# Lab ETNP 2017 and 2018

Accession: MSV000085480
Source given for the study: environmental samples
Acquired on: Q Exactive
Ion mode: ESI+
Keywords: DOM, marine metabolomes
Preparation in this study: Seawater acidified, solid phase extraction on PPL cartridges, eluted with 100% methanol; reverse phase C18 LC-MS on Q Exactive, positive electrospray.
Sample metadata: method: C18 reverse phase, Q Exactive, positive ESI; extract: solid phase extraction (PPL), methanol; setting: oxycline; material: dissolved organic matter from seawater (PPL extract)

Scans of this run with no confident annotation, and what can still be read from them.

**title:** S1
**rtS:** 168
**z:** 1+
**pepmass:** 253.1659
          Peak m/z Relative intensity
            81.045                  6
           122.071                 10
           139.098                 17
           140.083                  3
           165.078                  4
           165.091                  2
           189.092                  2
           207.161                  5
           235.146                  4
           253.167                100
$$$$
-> Tentative composition C12H21N4O2+.
Peak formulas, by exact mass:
  81.045: C4H5N2+
  122.071: C6H8N3+
  139.098: C6H11N4+
  140.083: C6H10N3O+
  165.091: C10H13O2+
  207.161: C11H19N4+
  253.167: C12H21N4O2+ (precursor)

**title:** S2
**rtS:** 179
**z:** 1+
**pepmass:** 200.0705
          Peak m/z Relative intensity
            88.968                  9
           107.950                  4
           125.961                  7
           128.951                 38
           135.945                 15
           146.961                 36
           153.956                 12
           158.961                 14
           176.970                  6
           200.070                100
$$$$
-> Tentative composition C12H10NO2+. The call may need more than this one scan. Much of the strong signal is not assigned to this ion.

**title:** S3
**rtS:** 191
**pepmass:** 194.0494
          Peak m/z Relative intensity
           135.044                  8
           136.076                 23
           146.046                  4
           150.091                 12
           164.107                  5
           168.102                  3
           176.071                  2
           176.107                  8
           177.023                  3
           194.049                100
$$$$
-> Losses from the precursor: NH3 to 177.023, CH4S to 146.046. Low-mass fragments fit 146.046 C6H4N5+. Formula: undetermined. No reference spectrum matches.

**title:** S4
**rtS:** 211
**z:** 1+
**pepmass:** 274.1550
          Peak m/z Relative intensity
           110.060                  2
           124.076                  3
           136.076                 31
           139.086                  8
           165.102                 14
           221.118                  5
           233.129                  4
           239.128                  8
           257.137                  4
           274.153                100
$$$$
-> Ion C15H20N3O2+, likely [M+H]+ of C15H19N3O2; structure open.
Peak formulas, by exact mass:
  110.060: C6H8NO+
  124.076: C7H10NO+
  136.076: C8H10NO+
  139.086: C7H11N2O+
  165.102: C9H13N2O+
  233.129: C13H17N2O2+
  274.153: C15H20N3O2+ (precursor)

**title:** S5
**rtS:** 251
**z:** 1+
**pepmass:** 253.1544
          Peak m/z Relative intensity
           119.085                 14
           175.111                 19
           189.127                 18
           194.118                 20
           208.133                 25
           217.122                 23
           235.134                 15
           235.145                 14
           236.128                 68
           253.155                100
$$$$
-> Tentative composition C13H21N2O3+.
Peak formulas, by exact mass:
  119.085: C9H11+
  175.111: C12H15O+
  194.118: C11H16NO2+
  208.133: C12H18NO2+
  235.145: C13H19N2O2+
  236.128: C13H18NO3+
  253.155: C13H21N2O3+ (precursor)

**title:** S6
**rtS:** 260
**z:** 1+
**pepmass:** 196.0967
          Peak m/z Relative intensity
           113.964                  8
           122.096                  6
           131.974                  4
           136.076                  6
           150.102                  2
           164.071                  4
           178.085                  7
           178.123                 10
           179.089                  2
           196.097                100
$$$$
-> Ion formula C10H14NO3+; adduct and structure open.
Peak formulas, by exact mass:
  122.096: C8H12N+
  136.076: C8H10NO+
  164.071: C9H10NO2+
  178.085: C10H12NO2+
  196.097: C10H14NO3+ (precursor)

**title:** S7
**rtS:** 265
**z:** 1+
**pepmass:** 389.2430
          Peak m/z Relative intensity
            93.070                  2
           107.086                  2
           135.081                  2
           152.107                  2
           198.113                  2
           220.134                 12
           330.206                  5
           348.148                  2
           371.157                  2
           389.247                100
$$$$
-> Low-mass fragments fit 152.107 C9H14NO+, 135.081 C9H11O+, 107.086 C8H11+, 93.070 C7H9+. Ranked ion formulas (unconfirmed): C22H33N2O4+, score 0.47. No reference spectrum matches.

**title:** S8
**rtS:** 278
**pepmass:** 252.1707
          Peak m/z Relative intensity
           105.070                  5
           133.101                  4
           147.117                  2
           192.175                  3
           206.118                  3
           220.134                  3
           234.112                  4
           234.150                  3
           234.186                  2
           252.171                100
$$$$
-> Low-mass fragments fit 147.117 C11H15+, 133.101 C10H13+, 105.070 C8H9+. Formula: undetermined. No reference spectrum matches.

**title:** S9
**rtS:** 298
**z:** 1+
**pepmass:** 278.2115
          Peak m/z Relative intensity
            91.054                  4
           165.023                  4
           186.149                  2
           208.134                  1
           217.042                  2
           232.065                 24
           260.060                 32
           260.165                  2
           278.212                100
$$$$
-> Ion formula C17H28NO2+; adduct and structure open. This scan alone may not settle the call.

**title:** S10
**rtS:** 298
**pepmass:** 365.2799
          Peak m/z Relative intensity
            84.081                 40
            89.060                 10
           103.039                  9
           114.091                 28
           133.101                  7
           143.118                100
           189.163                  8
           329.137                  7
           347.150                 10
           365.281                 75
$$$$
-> Ion C21H37N2O3+, likely [M+H]+ of C21H36N2O3; structure open.
Peak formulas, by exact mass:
  84.081: C5H10N+
  103.039: C4H7O3+
  114.091: C6H12NO+
  133.101: C10H13+
  143.118: C7H15N2O+
  189.163: C14H21+
  365.281: C21H37N2O3+ (precursor)

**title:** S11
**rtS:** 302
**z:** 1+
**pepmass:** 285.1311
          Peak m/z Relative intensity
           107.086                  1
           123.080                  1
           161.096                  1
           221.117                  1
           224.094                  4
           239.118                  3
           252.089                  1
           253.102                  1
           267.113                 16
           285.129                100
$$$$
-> Low-mass fragments fit 123.080 C8H11O+, 107.086 C8H11+. Formula: undetermined. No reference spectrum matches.

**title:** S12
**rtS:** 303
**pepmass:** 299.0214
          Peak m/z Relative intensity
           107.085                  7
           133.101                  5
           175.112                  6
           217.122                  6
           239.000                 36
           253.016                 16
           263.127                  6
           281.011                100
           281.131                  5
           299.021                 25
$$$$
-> Losses from the precursor: H2O to 281.011, CH2O2 to 253.016, C2H4O2 to 239.000. Ranked ion formulas (unconfirmed): C12H11O7S+, score 0.30; C12H14Cl2NaO3+, score 0.10. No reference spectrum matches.

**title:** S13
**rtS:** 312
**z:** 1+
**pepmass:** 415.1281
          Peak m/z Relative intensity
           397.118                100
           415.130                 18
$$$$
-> Losses from the precursor: H2O to 397.118. Ranked ion formulas (unconfirmed): C24H19N2O5+, score 0.79; C16H23N4O7S+, score 0.14. The first would be C24H18N2O5 as [M+H]+. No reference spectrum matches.

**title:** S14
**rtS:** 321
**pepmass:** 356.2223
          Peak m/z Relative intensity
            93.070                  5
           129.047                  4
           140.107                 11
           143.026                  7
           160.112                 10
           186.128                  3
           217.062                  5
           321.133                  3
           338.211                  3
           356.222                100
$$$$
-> Tentative composition C22H30NO3+.
Peak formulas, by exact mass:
  93.070: C7H9+
  140.107: C8H14NO+
  160.112: C11H14N+
  186.128: C13H16N+
  338.211: C22H28NO2+
  356.222: C22H30NO3+ (precursor)

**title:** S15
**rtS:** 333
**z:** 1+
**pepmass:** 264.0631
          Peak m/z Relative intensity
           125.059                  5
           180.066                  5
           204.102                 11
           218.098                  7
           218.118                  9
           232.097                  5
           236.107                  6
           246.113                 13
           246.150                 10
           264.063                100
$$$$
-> Low-mass fragments fit 125.059 C7H9O2+. Formula: undetermined. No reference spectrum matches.

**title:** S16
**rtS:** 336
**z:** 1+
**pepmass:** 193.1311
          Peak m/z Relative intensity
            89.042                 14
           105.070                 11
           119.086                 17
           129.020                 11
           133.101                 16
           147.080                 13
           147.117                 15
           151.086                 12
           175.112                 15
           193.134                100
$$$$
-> Formula: undetermined. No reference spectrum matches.

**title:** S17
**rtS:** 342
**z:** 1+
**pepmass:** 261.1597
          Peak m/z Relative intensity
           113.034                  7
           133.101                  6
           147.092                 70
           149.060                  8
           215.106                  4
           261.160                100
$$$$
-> Ion C15H21N2O2+, likely [M+H]+ of C15H20N2O2; structure open.
Peak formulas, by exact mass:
  113.034: C4H5N2O2+
  133.101: C10H13+
  147.092: C9H11N2+
  149.060: C9H9O2+
  215.106: C14H15O2+
  261.160: C15H21N2O2+ (precursor)

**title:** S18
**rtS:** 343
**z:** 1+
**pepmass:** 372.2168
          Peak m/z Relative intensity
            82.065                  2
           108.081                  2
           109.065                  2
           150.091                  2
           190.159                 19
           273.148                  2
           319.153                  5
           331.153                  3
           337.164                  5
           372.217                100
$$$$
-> Tentative composition C22H30NO4+.
Peak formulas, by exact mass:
  82.065: C5H8N+
  108.081: C7H10N+
  109.065: C7H9O+
  150.091: C9H12NO+
  190.159: C13H20N+
  273.148: C17H21O3+
  372.217: C22H30NO4+ (precursor)

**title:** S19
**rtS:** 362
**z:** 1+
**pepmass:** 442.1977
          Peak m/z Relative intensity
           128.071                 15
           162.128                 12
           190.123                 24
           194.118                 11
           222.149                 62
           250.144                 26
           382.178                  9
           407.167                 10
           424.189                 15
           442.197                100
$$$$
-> Losses from the precursor: H2O to 424.189, C2H4O2 to 382.178. Ranked ion formulas (unconfirmed): C21H33NO7P+, score 0.69. The first would be C21H32NO7P as [M+H]+. Assuming C21H33NO7P+: fragments: 424.189 C21H31NO6P+, 382.178 C19H29NO5P+, 250.144 C14H20NO3+, 222.149 C13H20NO2+, 194.118 C11H16NO2+, 190.123 C12H16NO+, 162.128 C11H16N+, 128.071 C6H10NO2+. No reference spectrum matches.

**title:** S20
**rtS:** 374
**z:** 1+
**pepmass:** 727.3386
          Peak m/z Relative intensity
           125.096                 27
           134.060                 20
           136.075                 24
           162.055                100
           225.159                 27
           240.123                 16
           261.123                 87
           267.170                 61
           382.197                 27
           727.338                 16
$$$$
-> Low-mass fragments fit 125.096 C8H13O+. Ranked ion formulas (unconfirmed): C33H51N4O14+, score 0.10. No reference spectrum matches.

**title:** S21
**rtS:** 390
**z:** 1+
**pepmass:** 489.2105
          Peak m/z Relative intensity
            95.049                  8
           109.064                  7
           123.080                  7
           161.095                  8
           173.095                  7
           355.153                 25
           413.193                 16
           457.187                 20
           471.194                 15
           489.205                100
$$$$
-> Formula: undetermined. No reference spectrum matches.

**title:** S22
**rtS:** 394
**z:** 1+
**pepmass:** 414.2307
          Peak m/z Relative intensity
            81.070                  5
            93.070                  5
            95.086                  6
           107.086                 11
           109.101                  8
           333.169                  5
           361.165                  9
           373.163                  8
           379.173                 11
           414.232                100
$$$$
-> Low-mass fragments fit 109.101 C8H13+, 107.086 C8H11+, 95.086 C7H11+, 93.070 C7H9+, 81.070 C6H9+. Formula: undetermined. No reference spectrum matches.

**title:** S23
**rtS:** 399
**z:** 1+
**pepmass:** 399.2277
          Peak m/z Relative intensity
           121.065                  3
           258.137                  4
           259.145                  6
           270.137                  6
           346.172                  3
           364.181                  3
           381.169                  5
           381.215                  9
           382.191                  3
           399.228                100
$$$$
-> Tentative composition C23H31N2O4+.
Chance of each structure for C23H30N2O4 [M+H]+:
  CC(=O)C1CCC2C3CCC4=CC(=O)CCC4(C)C3C(OC(=O)C=[N+]=[N-])CC12C, p=0.20
  none of these, p=0.80
Peak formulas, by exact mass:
  121.065: C8H9O+
  258.137: C15H18N2O2+•
  259.145: C15H19N2O2+
  270.137: C16H18N2O2+•
  399.228: C23H31N2O4+ (precursor)

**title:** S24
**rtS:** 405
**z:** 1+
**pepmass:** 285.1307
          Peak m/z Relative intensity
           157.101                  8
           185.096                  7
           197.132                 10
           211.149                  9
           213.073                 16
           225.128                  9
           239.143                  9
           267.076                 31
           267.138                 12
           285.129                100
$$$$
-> Ion formula C12H22NaO6+; adduct and structure open. This scan alone may not settle the call.

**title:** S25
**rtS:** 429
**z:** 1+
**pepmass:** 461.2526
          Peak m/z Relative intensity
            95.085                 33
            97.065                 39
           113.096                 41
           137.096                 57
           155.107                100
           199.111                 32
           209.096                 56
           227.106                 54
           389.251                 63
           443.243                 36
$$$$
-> Losses from the precursor: H2O to 443.243. Low-mass fragments fit 155.107 C9H15O2+, 137.096 C9H13O+, 113.096 C7H13O+, 97.065 C6H9O+, 95.085 C7H11+. Formula: undetermined. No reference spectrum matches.

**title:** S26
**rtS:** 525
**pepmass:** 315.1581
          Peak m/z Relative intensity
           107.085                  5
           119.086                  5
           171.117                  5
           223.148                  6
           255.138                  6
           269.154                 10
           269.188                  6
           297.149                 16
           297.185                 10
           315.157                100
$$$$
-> Losses from the precursor: H2O to 297.149, CH2O2 to 269.154, C2H4O2 to 255.138. Low-mass fragments fit 171.117 C13H15+, 119.086 C9H11+, 107.085 C8H11+. Formula: undetermined. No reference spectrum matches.
